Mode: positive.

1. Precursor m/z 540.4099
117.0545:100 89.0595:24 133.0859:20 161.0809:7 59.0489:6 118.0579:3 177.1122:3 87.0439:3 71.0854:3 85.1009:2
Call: [M+NH4]+ of C27H54O9; probably CCCCCCCCCCCCOCCOCCOCCOCCOCCOCCOCC(=O)OC or a near isomer. Likely class: Carboxylic acids and derivatives. Retention time: 20.1 min.
Structure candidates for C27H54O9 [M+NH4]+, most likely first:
  CCCCCCCCCCCCOCCOCCOCCOCCOCCOCCOCC(=O)OC (76%)
  none of these (24%)
Fragment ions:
  59.0489 = C3H7O+
  89.0595 = C4H9O2+
  117.0545 = C5H9O3+
  133.0859 = C6H13O3+
  161.0809 = C7H13O4+

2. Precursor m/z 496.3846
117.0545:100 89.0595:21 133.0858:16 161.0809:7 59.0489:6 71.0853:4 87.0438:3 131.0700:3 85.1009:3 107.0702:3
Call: [M+NH4]+ of C25H50O8; probably CCCCCCCCCCCCOCCOCCOCCOCCOCCOCC(=O)OC or a near isomer. Likely class: Carboxylic acids and derivatives. Retention time: 20.2 min.
Structure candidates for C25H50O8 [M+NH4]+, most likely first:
  CCCCCCCCCCCCOCCOCCOCCOCCOCCOCC(=O)OC (73%)
  none of these (27%)
Fragment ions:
  59.0489 = C3H7O+
  71.0853 = C5H11+
  89.0595 = C4H9O2+
  117.0545 = C5H9O3+
  133.0858 = C6H13O3+
  161.0809 = C7H13O4+

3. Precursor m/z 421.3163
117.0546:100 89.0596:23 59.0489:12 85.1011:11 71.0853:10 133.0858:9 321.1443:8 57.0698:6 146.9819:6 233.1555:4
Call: C22H45O7+; most likely C22H44O7 as [M+H]+. No structure assigned. Retention time: 20.2 min.
Structure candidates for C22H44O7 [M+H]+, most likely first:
  CCCCCCCCCCCOCCOCCOCCOCCOCC(=O)OC (in silico) (10%)
  none of these (90%)
Fragment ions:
  57.0698 = C4H9+
  59.0489 = C3H7O+
  71.0853 = C5H11+
  85.1011 = C6H13+
  89.0596 = C4H9O2+
  117.0546 = C5H9O3+
  133.0858 = C6H13O3+

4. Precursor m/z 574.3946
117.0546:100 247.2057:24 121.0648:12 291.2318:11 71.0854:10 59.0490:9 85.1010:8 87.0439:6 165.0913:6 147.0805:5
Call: Tentatively CCCCCCCCCc1ccc(OCCOCCOCCOCCOCCOCCOCC(=O)OC)cc1 or a related isomer (C30H52O9, [M+NH4]+). Likely class: Phenol ethers. Retention time: 20.2 min.
Structure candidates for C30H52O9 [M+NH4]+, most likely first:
  CCCCCCCCCc1ccc(OCCOCCOCCOCCOCCOCCOCC(=O)OC)cc1 (41%)
  CCCCCCCCCc1ccc(OCCOCCOCCOCCOCCOCCOCCC(=O)O)cc1 (19%)
  none of these (40%)
Fragment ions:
  59.0490 = C3H7O+
  71.0854 = C5H11+
  85.1010 = C6H13+
  87.0439 = C4H7O2+
  117.0546 = C5H9O3+
  121.0648 = C8H9O+
  147.0805 = C10H11O+
  165.0913 = C10H13O2+
  247.2057 = C17H27O+
  291.2318 = C19H31O2+

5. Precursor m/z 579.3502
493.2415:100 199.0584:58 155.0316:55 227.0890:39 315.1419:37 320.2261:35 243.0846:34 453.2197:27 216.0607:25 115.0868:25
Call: Tentatively CCCCCCCCCc1ccc(OCCOCCOCCOCCOCCOCCOCC(=O)OC)cc1 or a related isomer (C30H52O9, [M+Na]+). Likely class: Phenol ethers. This ion alone may not settle the call. Retention time: 20.2 min.
Fragment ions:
  155.0316 = C5H8NaO4+
  199.0584 = C7H12NaO5+
  227.0890 = C9H16NaO5+
  243.0846 = C9H16NaO6+
  315.1419 = C13H24NaO7+
  493.2415 = C24H38NaO9+ loss of C6H14

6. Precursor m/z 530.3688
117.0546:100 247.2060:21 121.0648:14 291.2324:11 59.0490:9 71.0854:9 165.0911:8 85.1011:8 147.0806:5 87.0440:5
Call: Tentatively CCCCCCCCCc1ccc(OCCOCCOCCOCCOCCOCC(=O)OC)cc1 or a related isomer (C28H48O8, [M+NH4]+). Retention time: 20.3 min.
Structure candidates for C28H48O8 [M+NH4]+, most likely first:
  CCCCCCCCCc1ccc(OCCOCCOCCOCCOCCOCC(=O)OC)cc1 (27%)
  CCCCCCC(C)(C)c1ccc(OCCOCCOCCOCCOCCOCC(=O)OC)cc1 (in silico) (9%)
  none of these (64%)
Fragment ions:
  59.0490 = C3H7O+
  71.0854 = C5H11+
  85.1011 = C6H13+
  87.0440 = C4H7O2+
  117.0546 = C5H9O3+
  121.0648 = C8H9O+
  147.0806 = C10H11O+
  165.0911 = C10H13O2+
  247.2060 = C17H27O+
  291.2324 = C19H31O2+

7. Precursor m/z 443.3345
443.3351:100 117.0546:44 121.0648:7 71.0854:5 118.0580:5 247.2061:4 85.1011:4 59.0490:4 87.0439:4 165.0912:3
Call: Tentative composition C23H48NaO6+. This ion alone may not settle the call. Retention time: 20.4 min.
Fragment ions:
  59.0490 = C3H7O+
  71.0854 = C5H11+
  85.1011 = C6H13+
  87.0439 = C4H7O2+
  117.0546 = C5H9O3+
  121.0648 = C8H9O+
  165.0912 = C10H13O2+
  443.3351 = C23H48NaO6+ (precursor)

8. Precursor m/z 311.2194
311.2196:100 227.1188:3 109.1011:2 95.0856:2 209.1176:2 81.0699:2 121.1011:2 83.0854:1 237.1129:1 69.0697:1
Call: C16H32NaO4+; most likely C16H32O4 as [M+Na]+. No structure assigned. Retention time: 20.5 min.
Fragment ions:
  69.0697 = C5H9+
  81.0699 = C6H9+
  83.0854 = C6H11+
  95.0856 = C7H11+
  109.1011 = C8H13+
  121.1011 = C9H13+
  311.2196 = C16H32NaO4+ (precursor)

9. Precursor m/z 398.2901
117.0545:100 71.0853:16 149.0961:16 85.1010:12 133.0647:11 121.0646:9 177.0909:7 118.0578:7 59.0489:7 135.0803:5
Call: Tentatively methyl 2-[2-[2-(4-nonylphenoxy)ethoxy]ethoxy]acetate, CCCCCCCCCc1ccc(OCCOCCOCC(=O)OC)cc1 or a related isomer (C22H36O5, [M+NH4]+). Retention time: 20.5 min.
Fragment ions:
  59.0489 = C3H7O+
  71.0853 = C5H11+
  85.1010 = C6H13+
  117.0545 = C5H9O3+
  121.0646 = C8H9O+
  133.0647 = C9H9O+
  135.0803 = C9H11O+
  149.0961 = C10H13O+
  177.0909 = C11H13O2+

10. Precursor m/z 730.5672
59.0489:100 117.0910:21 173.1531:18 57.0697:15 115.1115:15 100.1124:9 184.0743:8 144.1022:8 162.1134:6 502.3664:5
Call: C37H80NO12+; most likely C37H76O12 as [M+NH4]+. No structure assigned. Retention time: 20.5 min.
Structure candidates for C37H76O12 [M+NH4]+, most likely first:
  CCCCOCC(C)OCC(C)OCC(C)OCC(C)OCC(C)OCC(C)OCC(C)OCC(C)OCC(C)OCC(C)OCC(C)O (35%)
  CCCCOC(C)COC(C)COC(C)COC(C)COC(C)COC(C)COC(C)COC(C)COC(C)COC(C)COC(C)CO (20%)
  CCCCOCCCOCCCOCCCOCCCOCCCOCCCOCCCOCCCOCCCOCCCOCCCO (3%)
  none of these (42%)
Fragment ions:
  57.0697 = C4H9+
  59.0489 = C3H7O+
  115.1115 = C7H15O+
  117.0910 = C6H13O2+
  173.1531 = C10H21O2+

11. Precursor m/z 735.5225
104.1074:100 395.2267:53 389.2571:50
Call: Tentative composition C37H76NaO12+. This ion alone may not settle the call. Retention time: 20.5 min.

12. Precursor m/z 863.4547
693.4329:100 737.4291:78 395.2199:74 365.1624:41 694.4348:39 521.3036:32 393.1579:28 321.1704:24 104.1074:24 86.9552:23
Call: Tentative composition C47H68NaO13+. This ion alone may not settle the call. Retention time: 20.5 min.

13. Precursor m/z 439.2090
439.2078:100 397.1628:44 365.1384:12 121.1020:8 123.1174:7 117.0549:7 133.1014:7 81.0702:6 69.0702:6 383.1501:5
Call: Tentative composition C24H32NaO6+. Retention time: 20.5 min.
Fragment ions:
  69.0702 = C5H9+
  81.0702 = C6H9+
  117.0549 = C5H9O3+
  121.1020 = C9H13+
  123.1174 = C9H15+
  133.1014 = C10H13+
  397.1628 = C21H26NaO6+ loss of C3H6
  439.2078 = C24H32NaO6+ (precursor)

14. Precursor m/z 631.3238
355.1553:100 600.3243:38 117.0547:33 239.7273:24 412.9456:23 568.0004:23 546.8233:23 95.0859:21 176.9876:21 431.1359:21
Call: Tentative composition C36H48NaO8+. Retention time: 20.6 min.

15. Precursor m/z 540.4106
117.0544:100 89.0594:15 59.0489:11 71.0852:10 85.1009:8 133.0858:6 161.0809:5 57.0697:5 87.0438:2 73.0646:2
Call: [M+NH4]+ of C27H54O9; probably CCCCCCCCCCCCOCCOCCOCCOCCOCCOCCOCC(=O)OC or a near isomer. Likely class: Carboxylic acids and derivatives. Retention time: 20.6 min.
Structure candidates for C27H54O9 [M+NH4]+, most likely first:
  CCCCCCCCCCCCOCCOCCOCCOCCOCCOCCOCC(=O)OC (75%)
  none of these (25%)
Fragment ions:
  57.0697 = C4H9+
  59.0489 = C3H7O+
  71.0852 = C5H11+
  85.1009 = C6H13+
  89.0594 = C4H9O2+
  117.0544 = C5H9O3+
  133.0858 = C6H13O3+
  161.0809 = C7H13O4+

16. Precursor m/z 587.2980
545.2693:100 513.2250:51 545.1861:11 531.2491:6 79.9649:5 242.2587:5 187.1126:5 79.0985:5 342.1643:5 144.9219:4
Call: Tentative composition C34H44NaO7+. This scan alone may not settle the call. Retention time: 20.7 min.

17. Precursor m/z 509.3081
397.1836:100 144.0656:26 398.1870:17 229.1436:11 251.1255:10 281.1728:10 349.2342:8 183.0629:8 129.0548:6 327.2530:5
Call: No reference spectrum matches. No formula scored well. Low-mass fragments fit 144.0656 C6H10NO3+, 129.0548 C6H9O3+. Retention time: 20.8 min.

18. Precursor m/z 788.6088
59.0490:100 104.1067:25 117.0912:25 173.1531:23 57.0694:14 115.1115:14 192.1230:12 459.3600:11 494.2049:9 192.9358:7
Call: Tentative composition C40H86NO13+. Retention time: 20.8 min.
Fragment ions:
  57.0694 = C4H9+
  59.0490 = C3H7O+
  115.1115 = C7H15O+
  117.0912 = C6H13O2+
  173.1531 = C10H21O2+
  192.1230 = C8H18NO4+

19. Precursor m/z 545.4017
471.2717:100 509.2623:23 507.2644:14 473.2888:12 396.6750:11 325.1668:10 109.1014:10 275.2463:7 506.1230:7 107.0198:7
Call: Tentative composition C28H58NaO8+. This ion alone may not settle the call. Retention time: 20.8 min.

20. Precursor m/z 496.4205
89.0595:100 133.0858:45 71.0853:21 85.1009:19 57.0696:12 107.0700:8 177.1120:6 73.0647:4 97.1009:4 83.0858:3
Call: Tentatively 3,6,9,12,15,18-Hexaoxadotriacontan-1-ol, CCCCCCCCCCCCCCOCCOCCOCCOCCOCCOCCO or a related isomer (C26H54O7, [M+NH4]+). Likely class: Organooxygen compounds. Retention time: 20.9 min.
Structure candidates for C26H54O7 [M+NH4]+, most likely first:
  3,6,9,12,15,18-Hexaoxadotriacontan-1-ol, CCCCCCCCCCCCCCOCCOCCOCCOCCOCCOCCO (58%)
  none of these (42%)
Fragment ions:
  57.0696 = C4H9+
  71.0853 = C5H11+
  73.0647 = C4H9O+
  85.1009 = C6H13+
  97.1009 = C7H13+
  107.0700 = C4H11O3+

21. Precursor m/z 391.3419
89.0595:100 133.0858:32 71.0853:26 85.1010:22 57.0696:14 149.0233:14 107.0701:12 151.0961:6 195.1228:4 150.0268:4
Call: Tentatively 2-[2-[2-(2-tetradecoxyethoxy)ethoxy]ethoxy]ethanol, CCCCCCCCCCCCCCOCCOCCOCCOCCO or a related isomer (C22H46O5, [M+H]+). Likely class: Organooxygen compounds. Retention time: 20.9 min.
Structure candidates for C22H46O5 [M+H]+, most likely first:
  2-[2-[2-(2-tetradecoxyethoxy)ethoxy]ethoxy]ethanol, CCCCCCCCCCCCCCOCCOCCOCCOCCO (65%)
  none of these (35%)
Fragment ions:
  57.0696 = C4H9+
  71.0853 = C5H11+
  85.1010 = C6H13+
  107.0701 = C4H11O3+
  151.0961 = C6H15O4+
  195.1228 = C8H19O5+

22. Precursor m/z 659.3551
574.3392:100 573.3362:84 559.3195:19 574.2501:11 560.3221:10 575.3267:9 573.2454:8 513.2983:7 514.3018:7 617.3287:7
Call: Tentative composition C38H52NaO8+. This ion alone may not settle the call. Retention time: 21.0 min.

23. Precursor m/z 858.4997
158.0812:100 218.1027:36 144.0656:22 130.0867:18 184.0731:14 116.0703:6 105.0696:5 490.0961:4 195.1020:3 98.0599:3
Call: Ion formula C47H72NO13+; adduct and structure open. This scan alone may not settle the call. Retention time: 21.1 min.
Fragment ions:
  105.0696 = C8H9+
  158.0812 = C7H12NO3+
  184.0731 = C9H12O4+•
  218.1027 = C9H16NO5+
  490.0961 = C22H20NO12+

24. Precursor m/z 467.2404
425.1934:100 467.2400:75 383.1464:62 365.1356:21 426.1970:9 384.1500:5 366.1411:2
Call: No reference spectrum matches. Candidate ion formulas, none certain: C21H40O9P+ 0.72; C26H36NaO6+ 0.18. The first would be C21H39O9P as [M+H]+. Assuming C21H40O9P+: fragment formulas: 425.1934 C18H34O9P+, 383.1464 C15H28O9P+, 365.1356 C15H26O8P+. Precursor loses C3H6 to 425.1934. Retention time: 21.1 min.

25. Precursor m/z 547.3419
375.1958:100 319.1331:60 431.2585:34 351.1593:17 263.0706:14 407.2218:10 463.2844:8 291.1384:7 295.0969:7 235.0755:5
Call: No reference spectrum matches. Candidate ion formulas, none certain: C35H47O5+ 0.82. Assuming C35H47O5+: fragments: 463.2844 C30H39O4+, 431.2585 C29H35O3+, 407.2218 C26H31O4+, 375.1958 C25H27O3+, 351.1593 C22H23O4+, 319.1331 C21H19O3+, 295.0969 C18H15O4+, 291.1384 C20H19O2+, 263.0706 C17H11O3+, 235.0755 C16H11O2+. Retention time: 21.2 min.

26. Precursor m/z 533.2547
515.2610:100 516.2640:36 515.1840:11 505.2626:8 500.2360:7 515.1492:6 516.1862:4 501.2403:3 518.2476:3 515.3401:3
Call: Tentative composition C33H33N4O3+. This scan alone may not settle the call. Some main peaks are unassigned, so the spectrum may be mixed. Retention time: 21.3 min.

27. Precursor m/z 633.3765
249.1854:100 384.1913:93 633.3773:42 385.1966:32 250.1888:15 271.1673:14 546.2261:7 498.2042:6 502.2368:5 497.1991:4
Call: Tentative composition C37H54NaO7+. Retention time: 21.3 min.
Fragment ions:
  249.1854 = C16H25O2+
  271.1673 = C16H24NaO2+
  384.1913 = C21H29NaO5+•
  633.3773 = C37H54NaO7+ (precursor)

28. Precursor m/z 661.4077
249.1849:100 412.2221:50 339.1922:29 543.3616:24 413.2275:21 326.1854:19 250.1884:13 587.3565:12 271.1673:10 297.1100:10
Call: Tentative composition C39H58NaO7+. Retention time: 21.7 min.
Fragment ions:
  249.1849 = C16H25O2+
  271.1673 = C16H24NaO2+
  297.1100 = C16H18NaO4+
  326.1854 = C19H27NaO3+•
  339.1922 = C20H28NaO3+
  412.2221 = C23H33NaO5+•

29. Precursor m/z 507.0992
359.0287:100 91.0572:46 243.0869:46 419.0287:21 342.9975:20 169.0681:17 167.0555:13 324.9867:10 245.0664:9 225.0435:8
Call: Reads as siloxane background ion. Retention time: 21.7 min.

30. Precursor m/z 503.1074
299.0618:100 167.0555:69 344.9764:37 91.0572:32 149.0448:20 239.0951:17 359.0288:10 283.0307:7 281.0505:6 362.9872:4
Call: Reads as siloxane background ion. Retention time: 21.7 min.

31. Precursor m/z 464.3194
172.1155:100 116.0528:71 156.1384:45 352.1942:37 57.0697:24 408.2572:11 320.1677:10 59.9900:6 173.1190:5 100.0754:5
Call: C27H46NO3S+; most likely C27H45NO3S as [M+H]+. No structure assigned. Retention time: 21.8 min.
Fragment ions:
  57.0697 = C4H9+
  59.9900 = CH2NS+
  100.0754 = C5H10NO+
  116.0528 = C5H10NS+
  156.1384 = C9H18NO+
  172.1155 = C9H18NS+
  320.1677 = C18H26NO2S+
  352.1942 = C19H30NO3S+
  408.2572 = C23H38NO3S+ loss of C4H8

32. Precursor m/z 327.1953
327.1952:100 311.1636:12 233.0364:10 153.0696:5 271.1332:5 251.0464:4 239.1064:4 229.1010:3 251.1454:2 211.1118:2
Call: Tentative composition C21H27O3+. Retention time: 21.8 min.
Fragment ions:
  153.0696 = C12H9+
  211.1118 = C15H15O+
  229.1010 = C18H13+ loss of C3H14O3
  239.1064 = C16H15O2+ loss of C5H12O
  271.1332 = C17H19O3+ loss of C4H8
  311.1636 = C20H23O3+ loss of CH4
  327.1952 = C21H27O3+ (precursor)

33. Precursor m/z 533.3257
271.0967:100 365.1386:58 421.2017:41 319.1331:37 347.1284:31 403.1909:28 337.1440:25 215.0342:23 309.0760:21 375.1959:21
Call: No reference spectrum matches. Candidate ion formulas, none certain: C34H45O5+ 0.79. Assuming C34H45O5+: assigned ions: 421.2017 C26H29O5+, 403.1909 C26H27O4+, 375.1959 C25H27O3+, 365.1386 C22H21O5+, 347.1284 C22H19O4+, 337.1440 C21H21O4+, 319.1331 C21H19O3+, 309.0760 C18H13O5+, 271.0967 C16H15O4+, 215.0342 C12H7O4+. Retention time: 21.9 min.

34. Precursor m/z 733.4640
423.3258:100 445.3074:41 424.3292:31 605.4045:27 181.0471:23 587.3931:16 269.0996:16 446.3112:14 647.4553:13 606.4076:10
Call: C43H66NaO8+; most likely C43H66O8 as [M+Na]+. No structure assigned. This scan alone may not settle the call. Retention time: 22.0 min.
Fragment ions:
  181.0471 = C7H10NaO4+
  269.0996 = C11H18NaO6+
  423.3258 = C29H43O2+
  445.3074 = C29H42NaO2+

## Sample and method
Source given for the study: environmental samples
Acquired on: Q Exactive
Preparation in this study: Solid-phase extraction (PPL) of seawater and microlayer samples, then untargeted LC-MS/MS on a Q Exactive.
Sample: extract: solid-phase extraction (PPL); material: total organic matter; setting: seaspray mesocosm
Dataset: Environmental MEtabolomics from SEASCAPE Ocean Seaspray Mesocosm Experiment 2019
